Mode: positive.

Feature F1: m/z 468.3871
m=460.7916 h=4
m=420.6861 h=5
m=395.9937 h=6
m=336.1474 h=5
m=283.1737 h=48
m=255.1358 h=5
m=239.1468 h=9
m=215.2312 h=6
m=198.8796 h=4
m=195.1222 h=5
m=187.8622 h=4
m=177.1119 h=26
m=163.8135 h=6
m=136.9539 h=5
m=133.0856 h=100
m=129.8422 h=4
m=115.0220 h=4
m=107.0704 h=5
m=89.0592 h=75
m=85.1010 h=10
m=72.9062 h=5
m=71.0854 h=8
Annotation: C24H54NO7+; most likely C24H50O7 as [M+NH4]+. No structure assigned. (p = 0.82). Elutes at 24.4 min.
Fragment ions: 71.0854 = C5H11+; 85.1010 = C6H13+; 107.0704 = C4H11O3+; 195.1222 = C8H19O5+; 283.1737 = C12H27O7+
Structure candidates for C24H50O7 [M+NH4]+, most likely first: Hexaethylene glycol monododecyl ether, CCCCCCCCCCCCOCCOCCOCCOCCOCCOCCO (38%); CCCCCCCCCCC(C)OCCOCCOCCOCCOCCOCCO (in silico) (5%); other (57%)

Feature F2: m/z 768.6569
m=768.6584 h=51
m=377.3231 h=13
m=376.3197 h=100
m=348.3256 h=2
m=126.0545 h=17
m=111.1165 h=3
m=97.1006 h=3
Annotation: Ion formula probably C48H86N3O4+. (p = 0.57). Elutes at 24.5 min.
Fragment ions: 126.0545 = C6H8NO2+; 376.3197 = C24H42NO2+; 768.6584 = precursor

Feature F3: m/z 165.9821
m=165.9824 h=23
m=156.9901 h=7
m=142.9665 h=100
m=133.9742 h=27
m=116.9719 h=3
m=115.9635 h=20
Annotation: Reads as inorganic or metal-containing ion. (p = 0.80). Elutes at 24.7 min.

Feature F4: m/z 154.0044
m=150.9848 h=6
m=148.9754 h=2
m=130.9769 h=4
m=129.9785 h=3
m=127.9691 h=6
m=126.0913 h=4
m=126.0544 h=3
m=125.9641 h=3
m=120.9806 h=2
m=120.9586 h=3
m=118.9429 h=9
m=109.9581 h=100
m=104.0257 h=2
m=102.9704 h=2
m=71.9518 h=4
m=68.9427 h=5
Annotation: Reads as inorganic or metal-containing ion. (p = 0.80). Elutes at 24.8 min.

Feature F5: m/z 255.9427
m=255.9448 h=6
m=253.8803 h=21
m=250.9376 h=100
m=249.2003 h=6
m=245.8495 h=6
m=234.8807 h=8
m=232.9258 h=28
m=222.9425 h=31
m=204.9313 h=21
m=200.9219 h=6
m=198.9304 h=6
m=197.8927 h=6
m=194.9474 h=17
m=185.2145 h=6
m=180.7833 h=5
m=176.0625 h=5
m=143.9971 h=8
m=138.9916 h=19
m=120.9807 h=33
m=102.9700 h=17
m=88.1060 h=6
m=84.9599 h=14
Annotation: Reads as inorganic or metal-containing ion. (p = 0.65). Elutes at 24.8 min.

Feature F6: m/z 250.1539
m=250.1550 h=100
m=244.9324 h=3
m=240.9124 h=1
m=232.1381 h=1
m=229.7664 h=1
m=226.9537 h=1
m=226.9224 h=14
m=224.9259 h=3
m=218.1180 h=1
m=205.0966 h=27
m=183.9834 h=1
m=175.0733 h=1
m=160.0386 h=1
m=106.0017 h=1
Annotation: Tentatively Amidantel, COCC(=O)Nc1ccc(N=C(C)N(C)C)cc1 (C13H19N3O2, [M+H]+). (p = 0.57). Elutes at 25.0 min.
Fragment ions: 205.0966 = C11H13N2O2+; 250.1550 = precursor
Structure candidates for C13H19N3O2 [M+H]+, most likely first: Amidantel, COCC(=O)Nc1ccc(N=C(C)N(C)C)cc1 (57%); other (43%)

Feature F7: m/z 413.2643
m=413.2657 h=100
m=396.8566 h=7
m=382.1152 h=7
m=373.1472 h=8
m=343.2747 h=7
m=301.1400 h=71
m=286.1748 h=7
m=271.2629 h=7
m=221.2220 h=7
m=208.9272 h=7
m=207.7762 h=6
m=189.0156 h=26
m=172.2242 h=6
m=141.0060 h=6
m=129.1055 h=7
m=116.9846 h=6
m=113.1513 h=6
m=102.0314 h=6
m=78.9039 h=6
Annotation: Tentatively Diisooctyl phthalate, CC(C)CCCCCOC(=O)c1ccccc1C(=O)OCCCCCC(C)C or a related isomer (C24H38O4, [M+Na]+). (p = 0.63). Elutes at 25.4 min.
Fragment ions: 189.0156 = C8H6NaO4+; 271.2629 = C17H35O2+; 301.1400 = C16H22NaO4+; 413.2657 = precursor
Structure candidates for C24H38O4 [M+Na]+, most likely first: Dioctyl Phthalate, CCCCCCCCOC(=O)c1ccccc1C(=O)OCCCCCCCC (30%); Diisooctyl phthalate, CC(C)CCCCCOC(=O)c1ccccc1C(=O)OCCCCCC(C)C (9%); other (61%)

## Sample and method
Source given for the study: environmental samples
Acquired on: LTQ Orbitrap Elite
Study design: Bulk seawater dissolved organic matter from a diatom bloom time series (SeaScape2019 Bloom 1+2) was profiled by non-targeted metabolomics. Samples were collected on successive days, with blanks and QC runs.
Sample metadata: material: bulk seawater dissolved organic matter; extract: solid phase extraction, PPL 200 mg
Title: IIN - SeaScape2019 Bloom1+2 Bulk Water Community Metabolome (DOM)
